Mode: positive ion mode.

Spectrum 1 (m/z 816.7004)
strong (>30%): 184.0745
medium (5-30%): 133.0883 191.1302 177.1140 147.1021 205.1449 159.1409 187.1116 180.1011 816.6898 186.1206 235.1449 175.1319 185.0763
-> Tentatively the lipid SM 42:1;O2 (C47H95N2O6P, [M+H]+). What was isolated is the M+1 isotope of that ion. tR 556 s.

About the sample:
Species: Mus musculus
Acquired on: maXis 4G
Extract: methanol-water (7:3)
Treatment: phenylalanocholic, leucocholic and tyrosocholic acid gavage
Time: time point 2
Material: feces
Dataset: Bile acids gavage experiment
Tags: bile acids, mice
MassIVE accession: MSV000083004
